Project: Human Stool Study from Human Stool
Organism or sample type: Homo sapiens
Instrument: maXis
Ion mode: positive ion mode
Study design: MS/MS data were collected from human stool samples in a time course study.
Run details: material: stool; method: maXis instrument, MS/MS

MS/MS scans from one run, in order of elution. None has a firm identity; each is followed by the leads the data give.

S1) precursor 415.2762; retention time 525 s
picco 107.0393: 49 / picco 107.0861: 133 C8H11+ / picco 109.1006: 44 C8H13+ / picco 119.0850: 999 C9H11+ / picco 120.0891: 167 / picco 133.0643: 122 C9H9O+ / picco 133.1031: 69 / picco 135.0789: 264 / picco 135.1138: 74 / picco 145.0612: 47 C8H10NaO+ / picco 147.1157: 64 / picco 149.0979: 50 / picco 151.0728: 46 C7H12NaO2+ / picco 153.0410: 45 / picco 157.1045: 52 / picco 159.1189: 46 / picco 163.1095: 45 / picco 166.1334: 46 / picco 175.1440: 49 / picco 191.1444: 71 C13H19O+ / picco 198.0849: 45 / picco 199.1409: 43 / picco 221.0860: 46 / picco 243.2097: 82 / picco 255.2047: 58 / picco 266.2483: 53 / picco 328.2557: 46 / picco 337.2094: 67 / picco 355.2065: 63 / picco 355.2631: 53 / picco 357.2678: 77 / picco 373.2237: 62 / picco 398.3212: 55 / picco 413.2655: 47 / picco 413.3471: 110 / picco 415.2774: 295 C24H40NaO4+ (precursor)
Call: Composition C24H40NaO4+; not identified further. A better scan would help confirm this.
Chance of each structure for C24H40O4 [M+Na]+: 0.09 Deoxycholic acid, CC(CCC(=O)O)C1CCC2C3CCC4CC(O)CCC4(C)C3CC(O)C12C | 0.06 ChenoDeoxyCholic acid, CC(CCC(=O)O)C1CCC2C3C(O)CC4CC(O)CCC4(C)C3CCC12C | 0.85 other

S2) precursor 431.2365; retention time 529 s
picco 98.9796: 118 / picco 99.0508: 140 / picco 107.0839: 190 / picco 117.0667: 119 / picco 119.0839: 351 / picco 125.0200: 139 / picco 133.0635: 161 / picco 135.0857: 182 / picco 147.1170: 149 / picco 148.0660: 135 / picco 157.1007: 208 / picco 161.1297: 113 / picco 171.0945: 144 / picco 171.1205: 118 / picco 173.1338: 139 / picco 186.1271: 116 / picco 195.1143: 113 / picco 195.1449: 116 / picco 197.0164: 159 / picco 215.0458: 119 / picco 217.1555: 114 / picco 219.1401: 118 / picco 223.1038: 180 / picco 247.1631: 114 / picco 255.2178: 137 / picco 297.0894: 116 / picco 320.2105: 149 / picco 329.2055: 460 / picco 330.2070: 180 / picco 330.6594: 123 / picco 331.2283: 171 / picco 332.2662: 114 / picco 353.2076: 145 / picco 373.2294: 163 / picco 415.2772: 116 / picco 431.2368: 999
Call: No annotation.

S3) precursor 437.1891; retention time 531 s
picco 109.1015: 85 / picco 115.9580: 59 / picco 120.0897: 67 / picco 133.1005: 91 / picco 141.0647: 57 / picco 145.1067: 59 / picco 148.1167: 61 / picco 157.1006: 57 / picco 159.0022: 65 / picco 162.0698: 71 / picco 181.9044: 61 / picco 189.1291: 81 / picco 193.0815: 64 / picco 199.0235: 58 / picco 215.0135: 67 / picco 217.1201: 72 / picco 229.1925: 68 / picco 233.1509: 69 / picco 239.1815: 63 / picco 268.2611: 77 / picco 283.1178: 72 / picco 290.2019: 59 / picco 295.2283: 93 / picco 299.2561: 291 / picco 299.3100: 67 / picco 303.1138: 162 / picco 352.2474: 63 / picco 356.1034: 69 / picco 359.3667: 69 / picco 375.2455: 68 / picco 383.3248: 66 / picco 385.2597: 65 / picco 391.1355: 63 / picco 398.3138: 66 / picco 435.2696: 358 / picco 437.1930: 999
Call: Best ion formula, uncertain: C24H30NaO6+. Another ion of the same compound would help confirm this.

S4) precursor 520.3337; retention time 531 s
picco 59.0816: 25 / picco 63.0591: 26 / picco 98.9854: 39 / picco 104.0479: 25 / picco 104.1062: 206 C5H14NO+ / picco 124.9992: 106 C2H6O4P+ / picco 130.1567: 30 / picco 133.1008: 25 / picco 139.0495: 37 / picco 141.0632: 51 / picco 160.0919: 37 / picco 179.0844: 27 / picco 180.1073: 26 / picco 181.0213: 55 / picco 184.0718: 999 C5H15NO4P+ / picco 185.0736: 44 / picco 189.1629: 25 / picco 207.9719: 30 / picco 211.1474: 30 / picco 258.1093: 68 / picco 267.0819: 26 / picco 282.1353: 27 / picco 311.2042: 27 / picco 314.1285: 28 / picco 322.2017: 26 / picco 331.1883: 42 C13H32O7P+ / picco 337.2698: 68 C21H37O3+ / picco 339.2512: 26 / picco 341.2360: 27 / picco 359.2499: 38 / picco 443.2469: 36 / picco 479.7976: 31 / picco 502.3239: 90 C26H49NO6P+ loss of H2O / picco 517.3254: 32 / picco 518.3284: 35 / picco 520.3333: 170
Call: Tentatively the lipid LPC 18:2 (C26H50NO7P, [M+H]+).

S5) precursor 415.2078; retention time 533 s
picco 78.0298: 59 / picco 105.0697: 86 C8H9+ / picco 106.0495: 137 / picco 107.0849: 203 C8H11+ / picco 116.0353: 100 / picco 119.0851: 999 C9H11+ / picco 120.0452: 67 / picco 120.0884: 97 / picco 124.8288: 60 / picco 133.0615: 172 / picco 135.0836: 106 / picco 135.1182: 121 / picco 145.0607: 231 / picco 145.1010: 88 C11H13+ / picco 156.1155: 59 / picco 187.1474: 134 C14H19+ / picco 201.1688: 81 / picco 235.1652: 85 / picco 237.2425: 60 / picco 256.0985: 63 / picco 266.2415: 75 / picco 267.2522: 72 / picco 271.2027: 66 C19H27O+ / picco 277.2122: 71 / picco 281.2212: 66 / picco 291.1233: 68 C16H19O5+ / picco 307.1254: 59 / picco 312.2488: 92 / picco 313.2050: 84 / picco 331.2195: 108 / picco 339.2516: 62 / picco 381.2632: 78 / picco 395.3005: 64 / picco 397.2976: 62 / picco 401.3384: 69 / picco 413.2513: 71
Call: C24H31O6+; most likely C24H30O6 as [M+H]+. No structure assigned. A better scan would help confirm this.

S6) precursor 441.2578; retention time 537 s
picco 98.9847: 386 H4O4P+ / picco 100.9929: 33 / picco 109.1076: 21 / picco 120.0954: 21 / picco 125.0021: 30 / picco 133.0756: 21 / picco 133.1002: 40 / picco 135.1214: 25 / picco 144.0733: 21 / picco 155.0099: 999 C3H8O5P+ / picco 165.0848: 25 / picco 173.0203: 151 C3H10O6P+ / picco 174.1499: 21 / picco 187.1443: 24 / picco 189.1602: 31 / picco 193.1920: 25 / picco 229.0471: 42 / picco 268.2586: 31 / picco 269.0915: 20 / picco 282.2656: 24 / picco 284.2861: 30 / picco 296.2884: 31 / picco 299.2549: 51 C18H35O3+ / picco 300.2621: 46 / picco 313.0917: 24 / picco 342.7351: 22 / picco 421.2652: 25 / picco 439.2872: 37 / picco 441.2623: 21 C20H42O8P+ (precursor)
Call: Best ion formula, uncertain: C20H42O8P+.

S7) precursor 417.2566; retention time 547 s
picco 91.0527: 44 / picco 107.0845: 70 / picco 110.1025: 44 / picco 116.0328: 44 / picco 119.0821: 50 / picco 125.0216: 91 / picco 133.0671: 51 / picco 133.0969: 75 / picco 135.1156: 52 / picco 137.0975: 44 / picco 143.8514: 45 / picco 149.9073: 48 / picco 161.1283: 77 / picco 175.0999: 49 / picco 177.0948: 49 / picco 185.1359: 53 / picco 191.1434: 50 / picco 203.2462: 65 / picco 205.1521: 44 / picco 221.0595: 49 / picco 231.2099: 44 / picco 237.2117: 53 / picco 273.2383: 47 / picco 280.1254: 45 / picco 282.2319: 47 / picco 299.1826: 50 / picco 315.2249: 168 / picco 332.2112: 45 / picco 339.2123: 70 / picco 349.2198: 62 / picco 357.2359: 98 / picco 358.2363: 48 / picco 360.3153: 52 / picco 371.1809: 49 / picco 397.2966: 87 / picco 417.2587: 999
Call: Best ion formula, uncertain: C23H38NaO5+. A better scan would help confirm this.

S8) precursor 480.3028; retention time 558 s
picco 95.0854: 176 C7H11+ / picco 110.1027: 110 / picco 120.0758: 100 / picco 123.0828: 131 / picco 124.1228: 100 / picco 128.0788: 95 / picco 136.9278: 125 / picco 137.1303: 101 C10H17+ / picco 139.1159: 104 / picco 144.0686: 95 / picco 149.0399: 111 / picco 149.1284: 148 / picco 151.1097: 104 C10H15O+ / picco 155.0073: 194 / picco 165.0900: 808 C10H13O2+ / picco 166.0961: 144 / picco 175.1087: 131 / picco 176.9865: 114 / picco 178.9834: 107 / picco 184.9465: 95 / picco 193.0760: 100 / picco 213.1319: 104 / picco 218.0878: 97 / picco 220.1888: 97 C11H26NO3+ / picco 223.1661: 109 C14H23O2+ / picco 257.1717: 103 C14H25O4+ / picco 265.2510: 164 C18H33O+ / picco 287.1321: 97 / picco 308.2906: 475 C20H38NO+ / picco 309.2950: 98 / picco 339.2891: 999 C21H39O3+ / picco 340.2892: 336 / picco 343.2285: 109 C22H31O3+ / picco 362.2250: 111 / picco 365.2251: 122 C21H34O3P+ / picco 419.2716: 179
Call: Tentatively the lipid LPE 18:1 (C23H46NO7P, [M+H]+). A better scan would help confirm this.

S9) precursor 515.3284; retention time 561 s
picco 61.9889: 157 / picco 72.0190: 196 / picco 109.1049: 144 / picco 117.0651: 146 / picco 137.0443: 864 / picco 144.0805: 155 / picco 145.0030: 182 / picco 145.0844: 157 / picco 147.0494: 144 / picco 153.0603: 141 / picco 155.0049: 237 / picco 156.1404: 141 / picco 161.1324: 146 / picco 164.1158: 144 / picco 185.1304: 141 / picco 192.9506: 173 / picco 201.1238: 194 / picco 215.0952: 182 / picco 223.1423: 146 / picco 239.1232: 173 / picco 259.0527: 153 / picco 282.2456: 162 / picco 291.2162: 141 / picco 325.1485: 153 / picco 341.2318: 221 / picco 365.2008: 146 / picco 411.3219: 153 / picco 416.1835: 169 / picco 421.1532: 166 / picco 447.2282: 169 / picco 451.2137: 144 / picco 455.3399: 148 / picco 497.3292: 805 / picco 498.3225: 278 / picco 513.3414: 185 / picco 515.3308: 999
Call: Best ion formula, uncertain: C29H48NaO6+. A better scan would help confirm this.

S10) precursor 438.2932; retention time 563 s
picco 98.0974: 135 C6H12N+ / picco 98.9850: 187 H4O4P+ / picco 105.0702: 130 C8H9+ / picco 114.0891: 198 C6H12NO+ / picco 130.0778: 126 / picco 131.0857: 128 C10H11+ / picco 142.0073: 137 / picco 145.0985: 160 / picco 149.0979: 185 / picco 149.1276: 166 / picco 155.0086: 806 C3H8O5P+ / picco 156.0160: 151 / picco 161.1298: 164 / picco 163.1468: 283 C12H19+ / picco 177.1619: 151 C13H21+ / picco 189.1610: 236 C14H21+ / picco 191.1769: 189 C14H23+ / picco 201.1596: 137 / picco 203.1747: 407 / picco 205.0979: 130 / picco 207.1727: 126 C14H23O+ / picco 215.1782: 223 C16H23+ / picco 216.1807: 218 / picco 227.1790: 166 C17H23+ / picco 253.7529: 130 / picco 266.2812: 999 C18H36N+ / picco 267.2857: 234 / picco 268.2863: 234 / picco 284.2926: 346 C18H38NO+ / picco 295.1870: 180 / picco 299.1894: 126 / picco 314.2127: 133 / picco 391.3246: 178 / picco 415.1900: 131 / picco 420.2859: 128 C21H43NO5P+ loss of H2O / picco 438.2982: 144 C21H45NO6P+ (precursor)
Call: Tentatively the lipid LPE O-16:1 (C21H44NO6P, [M+H]+). A better scan would help confirm this.

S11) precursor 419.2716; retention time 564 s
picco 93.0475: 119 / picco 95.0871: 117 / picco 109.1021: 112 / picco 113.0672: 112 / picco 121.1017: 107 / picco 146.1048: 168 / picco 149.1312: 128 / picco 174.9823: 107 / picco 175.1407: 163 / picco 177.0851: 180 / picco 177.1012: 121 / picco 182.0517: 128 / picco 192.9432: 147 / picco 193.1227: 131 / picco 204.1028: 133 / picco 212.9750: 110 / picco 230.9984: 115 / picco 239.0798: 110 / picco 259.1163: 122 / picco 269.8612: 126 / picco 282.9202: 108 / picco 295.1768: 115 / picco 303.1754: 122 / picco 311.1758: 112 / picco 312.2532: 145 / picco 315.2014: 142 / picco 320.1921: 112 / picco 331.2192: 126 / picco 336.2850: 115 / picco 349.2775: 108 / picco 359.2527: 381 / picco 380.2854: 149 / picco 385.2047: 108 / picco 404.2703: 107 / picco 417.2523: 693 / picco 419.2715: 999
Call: Losses from the precursor: C2H4O2 to 359.2527. By mass alone: 121.1017 C9H13+, 109.1021 C8H13+.

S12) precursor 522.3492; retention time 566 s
picco 104.1071: 219 C5H14NO+ / picco 105.1099: 50 / picco 110.1066: 29 / picco 119.0887: 28 / picco 125.0002: 61 C2H6O4P+ / picco 125.1308: 28 / picco 128.1064: 89 C7H14NO+ / picco 132.1008: 32 / picco 135.1101: 29 / picco 139.0477: 31 / picco 160.1243: 30 / picco 166.0601: 40 / picco 184.0717: 999 C5H15NO4P+ / picco 185.0757: 60 / picco 189.0915: 42 C12H13O2+ / picco 199.0371: 32 / picco 199.1467: 51 C15H19+ / picco 209.1284: 29 / picco 223.1033: 30 / picco 227.1983: 43 C14H27O2+ / picco 245.1455: 152 / picco 246.1604: 51 / picco 247.1210: 41 / picco 254.2596: 31 / picco 258.1088: 101 / picco 283.1742: 32 / picco 339.2838: 87 / picco 340.1524: 32 / picco 340.2879: 38 / picco 406.4071: 30 / picco 440.2473: 30 / picco 445.1825: 29 / picco 479.3007: 29 / picco 503.3522: 35 / picco 504.3377: 82 C26H51NO6P+ loss of H2O / picco 522.3528: 169 C26H53NO7P+ (precursor)
Call: Composition C26H53NO7P+; not identified further. Likely class: Glycerophospholipids. A better scan would help confirm this.

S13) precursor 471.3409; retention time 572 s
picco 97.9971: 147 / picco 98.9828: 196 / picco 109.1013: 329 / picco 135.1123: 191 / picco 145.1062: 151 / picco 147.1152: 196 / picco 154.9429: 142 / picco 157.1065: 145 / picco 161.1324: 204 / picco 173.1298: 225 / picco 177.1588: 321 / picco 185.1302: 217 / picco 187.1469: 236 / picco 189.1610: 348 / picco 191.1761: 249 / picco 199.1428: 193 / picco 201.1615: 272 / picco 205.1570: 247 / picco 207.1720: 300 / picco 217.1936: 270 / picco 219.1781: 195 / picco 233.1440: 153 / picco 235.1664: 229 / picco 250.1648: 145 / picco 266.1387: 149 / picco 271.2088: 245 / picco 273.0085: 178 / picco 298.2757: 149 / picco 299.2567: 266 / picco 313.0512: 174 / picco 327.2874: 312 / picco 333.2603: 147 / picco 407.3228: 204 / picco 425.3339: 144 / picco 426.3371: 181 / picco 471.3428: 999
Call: Best ion formula, uncertain: C30H47O4+. A better scan would help confirm this.

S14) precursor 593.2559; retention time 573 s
picco 130.9947: 53 C2H4NaO5+ / picco 155.0071: 56 / picco 176.0778: 57 / picco 177.1159: 52 / picco 180.1011: 341 C10H14NO2+ / picco 181.1035: 71 / picco 198.0793: 58 / picco 219.0338: 56 / picco 227.0604: 50 / picco 240.9798: 49 / picco 257.1777: 52 / picco 293.2018: 120 C20H25N2+ / picco 294.2099: 53 / picco 299.1366: 999 / picco 300.1358: 194 / picco 301.1462: 170 / picco 308.1201: 286 / picco 308.2408: 49 / picco 315.1469: 50 / picco 319.0158: 49 / picco 323.1536: 69 / picco 323.2674: 62 / picco 325.2056: 79 / picco 333.2844: 51 / picco 338.2103: 60 / picco 377.2331: 57 C22H33O5+ / picco 384.1286: 50 / picco 416.1464: 50 / picco 452.3115: 76 / picco 463.1386: 51 / picco 470.2638: 108 / picco 490.3045: 52 / picco 515.2385: 50 / picco 552.8787: 64 / picco 591.4205: 63 / picco 593.2578: 166 C34H38N2NaO6+ (precursor)
Call: Best ion formula, uncertain: C34H38N2NaO6+. Another ion of the same compound would help confirm this.

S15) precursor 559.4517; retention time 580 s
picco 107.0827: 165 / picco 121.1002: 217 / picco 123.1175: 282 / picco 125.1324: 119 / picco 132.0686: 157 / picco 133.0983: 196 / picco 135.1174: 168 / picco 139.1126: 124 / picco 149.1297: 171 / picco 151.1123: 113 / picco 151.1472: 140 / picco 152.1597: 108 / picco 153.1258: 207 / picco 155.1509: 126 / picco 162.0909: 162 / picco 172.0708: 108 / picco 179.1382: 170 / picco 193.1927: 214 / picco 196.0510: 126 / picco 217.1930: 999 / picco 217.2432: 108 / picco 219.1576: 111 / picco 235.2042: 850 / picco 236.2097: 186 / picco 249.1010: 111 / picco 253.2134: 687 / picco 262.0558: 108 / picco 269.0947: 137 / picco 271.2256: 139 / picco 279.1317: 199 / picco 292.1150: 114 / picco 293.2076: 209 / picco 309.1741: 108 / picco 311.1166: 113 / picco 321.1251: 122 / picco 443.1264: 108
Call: By mass alone: 135.1174 C10H15+, 125.1324 C9H17+, 123.1175 C9H15+.

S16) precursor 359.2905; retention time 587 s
picco 93.0706: 277 C7H9+ / picco 95.0854: 258 C7H11+ / picco 105.0329: 232 C7H5O+ / picco 105.0689: 202 C8H9+ / picco 107.0845: 620 C8H11+ / picco 109.1015: 528 C8H13+ / picco 119.0852: 313 C9H11+ / picco 121.0999: 438 C9H13+ / picco 123.1148: 325 C9H15+ / picco 133.0996: 519 C10H13+ / picco 135.1164: 927 C10H15+ / picco 136.1194: 261 / picco 145.1014: 161 C11H13+ / picco 147.1154: 288 C11H15+ / picco 149.1321: 999 C11H17+ / picco 150.1387: 146 / picco 151.1496: 161 / picco 159.1184: 292 / picco 161.1301: 410 C12H17+ / picco 163.0742: 182 C10H11O2+ / picco 163.1098: 165 C11H15O+ / picco 163.1469: 420 C12H19+ / picco 164.1472: 168 / picco 165.1255: 171 C11H17O+ / picco 177.1229: 276 / picco 177.1644: 232 C13H21+ / picco 181.1213: 145 C11H17O2+ / picco 189.1621: 248 C14H21+ / picco 195.1370: 427 C12H19O2+ / picco 201.1624: 268 C15H21+ / picco 203.1799: 153 C15H23+ / picco 235.1665: 165 C15H23O2+ / picco 249.1822: 153 C16H25O2+ / picco 323.2720: 261 C24H35+ loss of 2 H2O / picco 357.2688: 165 / picco 359.2904: 260 C24H39O2+ (precursor)
Call: [M+H-H2O]+ of C24H40O3; probably Lithocholic acid, CC(CCC(=O)O)C1CCC2C3CCC4CC(O)CCC4(C)C3CCC12C or a near isomer. Likely class: Steroids and steroid derivatives. A better scan would help confirm this.
Chance of each structure: 0.43 Lithocholic acid, CC(CCC(=O)O)C1CCC2C3CCC4CC(O)CCC4(C)C3CCC12C as [M+H-H2O]+ | 0.05 CC(CCC(=O)O)C1CCC2C3C=CC4CCCCC4(C)C3CCC12C as [M+H]+ | 0.05 CC(CCC(=O)O)C1CCC2C3CCC4CCCC(O)C4(C)C3CCC12C as [M+H-H2O]+ | 0.03 CC(CCC(=O)O)C1CCC2C3CC(O)C4CCCCC4(C)C3CCC12C as [M+H-H2O]+ | 0.44 other
